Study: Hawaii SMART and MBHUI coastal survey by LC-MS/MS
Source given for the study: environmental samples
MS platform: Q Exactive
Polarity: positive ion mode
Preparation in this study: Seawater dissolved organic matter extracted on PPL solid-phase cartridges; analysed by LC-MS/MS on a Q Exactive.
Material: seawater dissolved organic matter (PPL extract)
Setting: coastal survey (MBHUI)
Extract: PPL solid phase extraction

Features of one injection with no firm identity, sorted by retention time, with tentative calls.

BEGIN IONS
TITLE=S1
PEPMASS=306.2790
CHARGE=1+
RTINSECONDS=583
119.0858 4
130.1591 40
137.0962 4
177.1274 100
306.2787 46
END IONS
Ion C20H36NO+, likely [M+H]+ of C20H35NO; structure open. Class: Benzene and substituted derivatives. (p = 0.78).
Assigned peaks: m/z 306.2787 C20H36NO+ precursor | m/z 177.1274 C12H17O+ | m/z 137.0962 C9H13O+ | m/z 130.1591 C8H20N+
Structure candidates for C20H35NO [M+H]+, most likely first: 2-tert-butyl-6-[(dibutylamino)methyl]-4-methylphenol, CCCCN(CCCC)Cc1cc(C)cc(C(C)(C)C)c1O: 34% | 2-tert-butyl-4-[(dibutylamino)methyl]-6-methylphenol, CCCCN(CCCC)Cc1cc(C)c(O)c(C(C)(C)C)c1: 4% | not listed: 62%

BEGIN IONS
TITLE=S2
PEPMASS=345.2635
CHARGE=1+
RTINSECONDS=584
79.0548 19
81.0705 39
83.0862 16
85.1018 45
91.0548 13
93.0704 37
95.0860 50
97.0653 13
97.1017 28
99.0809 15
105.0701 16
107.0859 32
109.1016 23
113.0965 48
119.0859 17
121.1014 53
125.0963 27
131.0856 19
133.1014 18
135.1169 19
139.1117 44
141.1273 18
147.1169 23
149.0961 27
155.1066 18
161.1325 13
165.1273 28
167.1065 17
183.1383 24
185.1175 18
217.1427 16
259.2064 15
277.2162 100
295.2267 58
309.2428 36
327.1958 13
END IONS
A weak lead: FA 18:1;O3 methyl ester, C19H36O5, [M+H]+. (p = 0.54).
Assigned peaks: m/z 309.2428 C19H33O3+ (loss of 2 H2O) | m/z 295.2267 C18H31O3+ (loss of CH6O2) | m/z 277.2162 C18H29O2+ (loss of CH8O3) | m/z 259.2064 C18H27O+ (loss of CH10O4) | m/z 185.1175 C10H17O3+ | m/z 183.1383 C11H19O2+ | m/z 167.1065 C10H15O2+ | m/z 165.1273 C11H17O+ | m/z 161.1325 C12H17+ | m/z 155.1066 C9H15O2+ | m/z 149.0961 C10H13O+ | m/z 147.1169 C11H15+ | m/z 141.1273 C9H17O+ | m/z 139.1117 C9H15O+ | m/z 135.1169 C10H15+ | m/z 133.1014 C10H13+ | m/z 131.0856 C10H11+ | m/z 125.0963 C8H13O+ | m/z 121.1014 C9H13+ | m/z 119.0859 C9H11+ | m/z 113.0965 C7H13O+ | m/z 109.1016 C8H13+ | m/z 107.0859 C8H11+ | m/z 105.0701 C8H9+ | m/z 99.0809 C6H11O+ | m/z 97.1017 C7H13+ | m/z 97.0653 C6H9O+ | m/z 95.0860 C7H11+ | m/z 93.0704 C7H9+ | m/z 91.0548 C7H7+ | m/z 85.1018 C6H13+ | m/z 83.0862 C6H11+ | m/z 81.0705 C6H9+ | m/z 79.0548 C6H7+

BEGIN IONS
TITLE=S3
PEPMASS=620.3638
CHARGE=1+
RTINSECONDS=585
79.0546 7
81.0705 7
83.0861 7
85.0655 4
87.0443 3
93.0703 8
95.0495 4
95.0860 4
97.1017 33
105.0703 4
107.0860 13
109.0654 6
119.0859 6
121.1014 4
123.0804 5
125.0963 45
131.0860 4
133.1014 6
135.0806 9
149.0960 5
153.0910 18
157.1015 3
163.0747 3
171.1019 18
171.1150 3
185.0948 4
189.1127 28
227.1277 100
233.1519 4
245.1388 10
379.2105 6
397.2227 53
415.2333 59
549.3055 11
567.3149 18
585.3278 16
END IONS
Best ion formula, uncertain: C30H54NO12+.
Assigned peaks: m/z 585.3278 C30H49O11+ (loss of H2O + NH3) | m/z 415.2333 C21H35O8+ | m/z 397.2227 C21H33O7+ | m/z 245.1388 C12H21O5+ | m/z 227.1277 C12H19O4+ | m/z 189.1127 C9H17O4+ | m/z 171.1019 C9H15O3+ | m/z 153.0910 C9H13O2+ | m/z 149.0960 C10H13O+ | m/z 135.0806 C9H11O+ | m/z 133.1014 C10H13+ | m/z 131.0860 C10H11+ | m/z 125.0963 C8H13O+ | m/z 123.0804 C8H11O+ | m/z 121.1014 C9H13+ | m/z 119.0859 C9H11+ | m/z 109.0654 C7H9O+ | m/z 107.0860 C8H11+ | m/z 105.0703 C8H9+ | m/z 97.1017 C7H13+ | m/z 95.0495 C6H7O+ | m/z 93.0703 C7H9+ | m/z 85.0655 C5H9O+ | m/z 83.0861 C6H11+ | m/z 81.0705 C6H9+ | m/z 79.0546 C6H7+

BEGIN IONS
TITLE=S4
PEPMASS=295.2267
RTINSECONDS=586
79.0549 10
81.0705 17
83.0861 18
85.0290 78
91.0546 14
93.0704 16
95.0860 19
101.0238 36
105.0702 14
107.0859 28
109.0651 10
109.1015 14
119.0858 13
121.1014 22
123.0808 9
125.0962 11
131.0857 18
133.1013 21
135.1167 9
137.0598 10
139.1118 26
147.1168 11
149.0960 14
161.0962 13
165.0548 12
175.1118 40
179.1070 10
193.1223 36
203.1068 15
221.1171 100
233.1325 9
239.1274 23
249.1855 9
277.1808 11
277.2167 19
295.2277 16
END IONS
The ion is C18H31O3+. This scan alone may not settle the call. (p = 0.98).
Assigned peaks: m/z 295.2277 C18H31O3+ precursor | m/z 277.2167 C18H29O2+ (loss of H2O) | m/z 249.1855 C16H25O2+ (loss of C2H6O) | m/z 193.1223 C12H17O2+ | m/z 179.1070 C11H15O2+ | m/z 161.0962 C11H13O+ | m/z 149.0960 C10H13O+ | m/z 147.1168 C11H15+ | m/z 139.1118 C9H15O+ | m/z 137.0598 C8H9O2+ | m/z 135.1167 C10H15+ | m/z 133.1013 C10H13+ | m/z 131.0857 C10H11+ | m/z 125.0962 C8H13O+ | m/z 123.0808 C8H11O+ | m/z 121.1014 C9H13+ | m/z 119.0858 C9H11+ | m/z 109.1015 C8H13+ | m/z 109.0651 C7H9O+ | m/z 107.0859 C8H11+ | m/z 105.0702 C8H9+ | m/z 101.0238 C4H5O3+ | m/z 95.0860 C7H11+ | m/z 93.0704 C7H9+ | m/z 91.0546 C7H7+ | m/z 85.0290 C4H5O2+ | m/z 83.0861 C6H11+ | m/z 81.0705 C6H9+ | m/z 79.0549 C6H7+

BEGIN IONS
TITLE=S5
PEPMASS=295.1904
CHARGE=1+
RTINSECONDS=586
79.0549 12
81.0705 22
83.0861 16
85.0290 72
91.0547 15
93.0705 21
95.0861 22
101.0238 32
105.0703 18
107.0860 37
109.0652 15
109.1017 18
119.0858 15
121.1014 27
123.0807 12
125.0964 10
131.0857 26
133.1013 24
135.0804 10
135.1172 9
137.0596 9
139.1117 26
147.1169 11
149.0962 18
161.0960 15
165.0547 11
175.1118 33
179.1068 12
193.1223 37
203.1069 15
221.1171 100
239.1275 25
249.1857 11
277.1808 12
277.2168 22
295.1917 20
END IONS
Ion C17H27O4+, likely [M+H]+ of C17H26O4; structure open. (p = 0.81).
Assigned peaks: m/z 295.1917 C17H27O4+ precursor | m/z 277.1808 C17H25O3+ (loss of H2O) | m/z 249.1857 C16H25O2+ (loss of CH2O2) | m/z 221.1171 C13H17O3+ (loss of C4H10O) | m/z 193.1223 C12H17O2+ | m/z 179.1068 C11H15O2+ | m/z 175.1118 C12H15O+ | m/z 165.0547 C9H9O3+ | m/z 161.0960 C11H13O+ | m/z 149.0962 C10H13O+ | m/z 147.1169 C11H15+ | m/z 139.1117 C9H15O+ | m/z 137.0596 C8H9O2+ | m/z 135.1172 C10H15+ | m/z 135.0804 C9H11O+ | m/z 133.1013 C10H13+ | m/z 131.0857 C10H11+ | m/z 125.0964 C8H13O+ | m/z 123.0807 C8H11O+ | m/z 121.1014 C9H13+ | m/z 119.0858 C9H11+ | m/z 109.1017 C8H13+ | m/z 109.0652 C7H9O+ | m/z 107.0860 C8H11+ | m/z 105.0703 C8H9+ | m/z 101.0238 C4H5O3+ | m/z 95.0861 C7H11+ | m/z 93.0705 C7H9+ | m/z 91.0547 C7H7+ | m/z 85.0290 C4H5O2+ | m/z 83.0861 C6H11+ | m/z 81.0705 C6H9+ | m/z 79.0549 C6H7+

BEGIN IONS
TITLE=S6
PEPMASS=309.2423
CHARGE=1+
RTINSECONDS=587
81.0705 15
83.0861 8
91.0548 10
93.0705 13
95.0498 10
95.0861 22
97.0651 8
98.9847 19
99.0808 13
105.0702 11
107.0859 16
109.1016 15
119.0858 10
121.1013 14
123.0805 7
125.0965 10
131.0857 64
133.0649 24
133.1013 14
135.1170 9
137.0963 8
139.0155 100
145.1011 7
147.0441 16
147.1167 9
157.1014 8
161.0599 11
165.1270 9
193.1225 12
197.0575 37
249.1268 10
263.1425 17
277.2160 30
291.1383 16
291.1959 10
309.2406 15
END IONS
The ion is C19H33O3+. (p = 1.00).
Assigned peaks: m/z 309.2406 C19H33O3+ precursor | m/z 193.1225 C12H17O2+ | m/z 165.1270 C11H17O+ | m/z 157.1014 C12H13+ | m/z 147.1167 C11H15+ | m/z 145.1011 C11H13+ | m/z 137.0963 C9H13O+ | m/z 135.1170 C10H15+ | m/z 133.1013 C10H13+ | m/z 133.0649 C9H9O+ | m/z 131.0857 C10H11+ | m/z 125.0965 C8H13O+ | m/z 123.0805 C8H11O+ | m/z 121.1013 C9H13+ | m/z 119.0858 C9H11+ | m/z 109.1016 C8H13+ | m/z 107.0859 C8H11+ | m/z 105.0702 C8H9+ | m/z 99.0808 C6H11O+ | m/z 97.0651 C6H9O+ | m/z 95.0861 C7H11+ | m/z 95.0498 C6H7O+ | m/z 93.0705 C7H9+ | m/z 91.0548 C7H7+ | m/z 83.0861 C6H11+ | m/z 81.0705 C6H9+

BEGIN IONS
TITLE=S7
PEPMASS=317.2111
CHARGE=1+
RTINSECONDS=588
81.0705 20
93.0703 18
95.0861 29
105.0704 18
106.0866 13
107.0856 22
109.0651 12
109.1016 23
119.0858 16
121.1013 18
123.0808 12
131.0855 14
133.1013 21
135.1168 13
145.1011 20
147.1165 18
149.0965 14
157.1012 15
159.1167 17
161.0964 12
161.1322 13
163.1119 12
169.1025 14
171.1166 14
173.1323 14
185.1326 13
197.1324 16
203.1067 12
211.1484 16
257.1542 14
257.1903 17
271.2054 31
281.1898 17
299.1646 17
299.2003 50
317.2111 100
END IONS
The ion is C20H29O3+. (p = 1.00).
Assigned peaks: m/z 317.2111 C20H29O3+ precursor | m/z 257.1903 C18H25O+ (loss of C2H4O2) | m/z 257.1542 C17H21O2+ (loss of C3H8O) | m/z 211.1484 C16H19+ | m/z 203.1067 C13H15O2+ | m/z 197.1324 C15H17+ | m/z 185.1326 C14H17+ | m/z 173.1323 C13H17+ | m/z 171.1166 C13H15+ | m/z 169.1025 C13H13+ | m/z 163.1119 C11H15O+ | m/z 161.1322 C12H17+ | m/z 161.0964 C11H13O+ | m/z 159.1167 C12H15+ | m/z 157.1012 C12H13+ | m/z 149.0965 C10H13O+ | m/z 147.1165 C11H15+ | m/z 145.1011 C11H13+ | m/z 135.1168 C10H15+ | m/z 133.1013 C10H13+ | m/z 131.0855 C10H11+ | m/z 123.0808 C8H11O+ | m/z 121.1013 C9H13+ | m/z 119.0858 C9H11+ | m/z 109.1016 C8H13+ | m/z 109.0651 C7H9O+ | m/z 107.0856 C8H11+ | m/z 105.0704 C8H9+ | m/z 95.0861 C7H11+ | m/z 93.0703 C7H9+ | m/z 81.0705 C6H9+

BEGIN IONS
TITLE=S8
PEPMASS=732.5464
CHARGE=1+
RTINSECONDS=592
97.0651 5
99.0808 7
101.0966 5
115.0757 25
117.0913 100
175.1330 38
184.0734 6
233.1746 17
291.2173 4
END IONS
Likely PPG (12), CC(O)COC(C)COC(C)COC(C)COC(C)COC(C)COC(C)COC(C)COC(C)COC(C)COC(C)COC(C)CO (C36H74O13, [M+NH4]+). Class: Organooxygen compounds. (p = 0.89).
Assigned peaks: m/z 291.2173 C15H31O5+ | m/z 233.1746 C12H25O4+ | m/z 175.1330 C9H19O3+ | m/z 117.0913 C6H13O2+ | m/z 115.0757 C6H11O2+ | m/z 101.0966 C6H13O+ | m/z 99.0808 C6H11O+ | m/z 97.0651 C6H9O+
Structure candidates for C36H74O13 [M+NH4]+, most likely first: PPG (12), CC(O)COC(C)COC(C)COC(C)COC(C)COC(C)COC(C)COC(C)COC(C)COC(C)COC(C)COC(C)CO: 89% | not listed: 11%

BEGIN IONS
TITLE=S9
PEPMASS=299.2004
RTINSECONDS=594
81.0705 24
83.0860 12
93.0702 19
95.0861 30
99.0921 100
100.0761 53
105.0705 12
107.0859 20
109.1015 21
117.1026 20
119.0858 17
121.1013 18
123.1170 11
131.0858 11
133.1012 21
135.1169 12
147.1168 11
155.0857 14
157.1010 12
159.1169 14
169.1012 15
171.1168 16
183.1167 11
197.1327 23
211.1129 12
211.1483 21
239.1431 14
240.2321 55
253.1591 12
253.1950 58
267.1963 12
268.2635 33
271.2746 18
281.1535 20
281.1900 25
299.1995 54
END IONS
Neutral losses: H2O to 281.1900, CH2O2 to 253.1950, C2H6O to 253.1591. By mass alone: 159.1169 C12H15+, 155.0857 C12H11+, 135.1169 C10H15+, 133.1012 C10H13+, 131.0858 C10H11+, 123.1170 C9H15+, 121.1013 C9H13+, 119.0858 C9H11+, 109.1015 C8H13+, 107.0859 C8H11+, 105.0705 C8H9+, 99.0921 C5H11N2+, 95.0861 C7H11+, 93.0702 C7H9+, 83.0860 C6H11+, 81.0705 C6H9+.

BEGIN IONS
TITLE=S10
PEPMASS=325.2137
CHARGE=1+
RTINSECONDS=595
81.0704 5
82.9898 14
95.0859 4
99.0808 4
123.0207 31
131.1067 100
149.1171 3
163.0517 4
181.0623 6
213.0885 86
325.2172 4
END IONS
Best ion formula, uncertain: C15H34O5P+. (p = 0.78).
Assigned peaks: m/z 325.2172 C15H34O5P+ precursor | m/z 213.0885 C7H18O5P+ | m/z 181.0623 C6H14O4P+ | m/z 163.0517 C6H12O3P+ | m/z 131.1067 C7H15O2+ | m/z 123.0207 C3H8O3P+ | m/z 99.0808 C6H11O+ | m/z 95.0859 C7H11+ | m/z 82.9898 H4O3P+ | m/z 81.0704 C6H9+

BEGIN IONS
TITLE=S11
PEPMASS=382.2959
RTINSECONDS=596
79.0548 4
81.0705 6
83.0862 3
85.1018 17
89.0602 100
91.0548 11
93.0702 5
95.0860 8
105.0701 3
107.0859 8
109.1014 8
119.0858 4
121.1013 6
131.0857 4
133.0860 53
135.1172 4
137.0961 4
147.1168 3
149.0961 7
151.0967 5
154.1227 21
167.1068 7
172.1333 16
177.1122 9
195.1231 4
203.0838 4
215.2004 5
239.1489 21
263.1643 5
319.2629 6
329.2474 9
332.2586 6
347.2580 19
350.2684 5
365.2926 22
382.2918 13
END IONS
Best ion formula, uncertain: C22H40NO4+. This scan alone may not settle the call. (p = 0.86).
Assigned peaks: m/z 382.2918 C22H40NO4+ precursor | m/z 365.2926 C22H39NO3+• | m/z 332.2586 C21H34NO2+ (loss of CH6O2) | m/z 215.2004 C13H27O2+ | m/z 172.1333 C9H18NO2+ | m/z 167.1068 C10H15O2+ | m/z 154.1227 C9H16NO+ | m/z 151.0967 C6H15O4+ | m/z 149.0961 C10H13O+ | m/z 121.1013 C9H13+ | m/z 109.1014 C8H13+ | m/z 107.0859 C8H11+ | m/z 95.0860 C7H11+ | m/z 93.0702 C7H9+ | m/z 91.0548 C7H7+ | m/z 85.1018 C6H13+ | m/z 81.0705 C6H9+

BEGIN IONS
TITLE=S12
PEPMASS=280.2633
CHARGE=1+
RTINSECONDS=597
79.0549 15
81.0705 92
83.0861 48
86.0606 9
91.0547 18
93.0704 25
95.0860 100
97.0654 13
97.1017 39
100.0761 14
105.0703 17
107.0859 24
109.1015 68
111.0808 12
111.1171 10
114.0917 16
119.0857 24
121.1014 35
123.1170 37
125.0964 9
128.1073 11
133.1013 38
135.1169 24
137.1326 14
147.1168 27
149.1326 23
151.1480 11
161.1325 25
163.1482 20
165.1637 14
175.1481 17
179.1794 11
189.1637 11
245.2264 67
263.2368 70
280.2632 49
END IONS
Likely the lipid FA 18:2 amide (C18H33NO, [M+H]+). (p = 0.79).
Assigned peaks: m/z 280.2632 C18H34NO+ precursor | m/z 263.2368 C18H31O+ (loss of NH3) | m/z 245.2264 C18H29+ (loss of H2O + NH3) | m/z 179.1794 C13H23+ | m/z 165.1637 C12H21+ | m/z 163.1482 C12H19+ | m/z 151.1480 C11H19+ | m/z 149.1326 C11H17+ | m/z 147.1168 C11H15+ | m/z 137.1326 C10H17+ | m/z 135.1169 C10H15+ | m/z 133.1013 C10H13+ | m/z 128.1073 C7H14NO+ | m/z 125.0964 C8H13O+ | m/z 123.1170 C9H15+ | m/z 121.1014 C9H13+ | m/z 119.0857 C9H11+ | m/z 114.0917 C6H12NO+ | m/z 111.1171 C8H15+ | m/z 111.0808 C7H11O+ | m/z 109.1015 C8H13+ | m/z 107.0859 C8H11+ | m/z 105.0703 C8H9+ | m/z 100.0761 C5H10NO+ | m/z 97.1017 C7H13+ | m/z 97.0654 C6H9O+ | m/z 95.0860 C7H11+ | m/z 93.0704 C7H9+ | m/z 91.0547 C7H7+ | m/z 86.0606 C4H8NO+ | m/z 83.0861 C6H11+ | m/z 81.0705 C6H9+ | m/z 79.0549 C6H7+

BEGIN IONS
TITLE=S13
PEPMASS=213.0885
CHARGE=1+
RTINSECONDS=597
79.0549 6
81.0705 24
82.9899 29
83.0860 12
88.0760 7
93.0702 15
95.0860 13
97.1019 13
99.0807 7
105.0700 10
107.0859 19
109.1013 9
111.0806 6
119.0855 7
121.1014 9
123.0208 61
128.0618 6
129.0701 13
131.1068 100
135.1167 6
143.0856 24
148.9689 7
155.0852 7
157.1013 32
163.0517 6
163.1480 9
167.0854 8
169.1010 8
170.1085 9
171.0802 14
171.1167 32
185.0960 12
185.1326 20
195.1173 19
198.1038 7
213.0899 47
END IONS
By mass alone: 157.1013 C12H13+, 143.0856 C11H11+, 131.1068 C7H15O2+, 129.0701 C10H9+, 121.1014 C9H13+, 119.0855 C9H11+, 111.0806 C7H11O+, 109.1013 C8H13+, 107.0859 C8H11+, 105.0700 C8H9+, 99.0807 C6H11O+, 95.0860 C7H11+, 93.0702 C7H9+, 88.0760 C4H10NO+, 83.0860 C6H11+, 81.0705 C6H9+, 79.0549 C6H7+.

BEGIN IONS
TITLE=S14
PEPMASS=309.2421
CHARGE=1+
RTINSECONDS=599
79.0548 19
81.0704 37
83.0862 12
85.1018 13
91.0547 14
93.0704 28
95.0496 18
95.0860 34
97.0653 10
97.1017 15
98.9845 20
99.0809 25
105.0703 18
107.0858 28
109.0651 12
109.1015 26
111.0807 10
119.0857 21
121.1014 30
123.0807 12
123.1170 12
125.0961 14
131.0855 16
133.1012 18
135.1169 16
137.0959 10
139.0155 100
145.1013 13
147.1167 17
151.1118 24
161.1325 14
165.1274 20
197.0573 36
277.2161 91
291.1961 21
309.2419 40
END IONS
The ion is C19H33O3+. (p = 1.00).
Assigned peaks: m/z 309.2419 C19H33O3+ precursor | m/z 165.1274 C11H17O+ | m/z 161.1325 C12H17+ | m/z 151.1118 C10H15O+ | m/z 147.1167 C11H15+ | m/z 145.1013 C11H13+ | m/z 137.0959 C9H13O+ | m/z 135.1169 C10H15+ | m/z 133.1012 C10H13+ | m/z 131.0855 C10H11+ | m/z 125.0961 C8H13O+ | m/z 123.1170 C9H15+ | m/z 123.0807 C8H11O+ | m/z 121.1014 C9H13+ | m/z 119.0857 C9H11+ | m/z 111.0807 C7H11O+ | m/z 109.1015 C8H13+ | m/z 109.0651 C7H9O+ | m/z 107.0858 C8H11+ | m/z 105.0703 C8H9+ | m/z 99.0809 C6H11O+ | m/z 97.1017 C7H13+ | m/z 97.0653 C6H9O+ | m/z 95.0860 C7H11+ | m/z 95.0496 C6H7O+ | m/z 93.0704 C7H9+ | m/z 91.0547 C7H7+ | m/z 85.1018 C6H13+ | m/z 83.0862 C6H11+ | m/z 81.0704 C6H9+ | m/z 79.0548 C6H7+

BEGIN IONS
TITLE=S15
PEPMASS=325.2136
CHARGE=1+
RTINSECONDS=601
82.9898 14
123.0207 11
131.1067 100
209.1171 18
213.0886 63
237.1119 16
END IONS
Best ion formula, uncertain: C15H34O5P+. (p = 0.78).
Assigned peaks: m/z 213.0886 C7H18O5P+ | m/z 131.1067 C7H15O2+ | m/z 123.0207 C3H8O3P+ | m/z 82.9898 H4O3P+

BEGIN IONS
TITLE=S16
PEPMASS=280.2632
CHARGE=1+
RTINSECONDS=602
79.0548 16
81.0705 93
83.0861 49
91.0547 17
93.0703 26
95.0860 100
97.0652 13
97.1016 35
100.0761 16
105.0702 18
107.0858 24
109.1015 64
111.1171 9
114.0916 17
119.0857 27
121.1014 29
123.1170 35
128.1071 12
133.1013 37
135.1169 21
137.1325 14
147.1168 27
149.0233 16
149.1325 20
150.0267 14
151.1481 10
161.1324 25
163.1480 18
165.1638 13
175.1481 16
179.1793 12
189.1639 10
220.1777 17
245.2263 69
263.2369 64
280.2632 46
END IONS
Likely the lipid FA 18:2 amide (C18H33NO, [M+H]+). (p = 0.79).
Assigned peaks: m/z 280.2632 C18H34NO+ precursor | m/z 263.2369 C18H31O+ (loss of NH3) | m/z 245.2263 C18H29+ (loss of H2O + NH3) | m/z 179.1793 C13H23+ | m/z 165.1638 C12H21+ | m/z 163.1480 C12H19+ | m/z 151.1481 C11H19+ | m/z 149.1325 C11H17+ | m/z 147.1168 C11H15+ | m/z 137.1325 C10H17+ | m/z 135.1169 C10H15+ | m/z 133.1013 C10H13+ | m/z 128.1071 C7H14NO+ | m/z 123.1170 C9H15+ | m/z 121.1014 C9H13+ | m/z 119.0857 C9H11+ | m/z 114.0916 C6H12NO+ | m/z 111.1171 C8H15+ | m/z 109.1015 C8H13+ | m/z 107.0858 C8H11+ | m/z 105.0702 C8H9+ | m/z 100.0761 C5H10NO+ | m/z 97.1016 C7H13+ | m/z 97.0652 C6H9O+ | m/z 95.0860 C7H11+ | m/z 93.0703 C7H9+ | m/z 91.0547 C7H7+ | m/z 83.0861 C6H11+ | m/z 81.0705 C6H9+ | m/z 79.0548 C6H7+
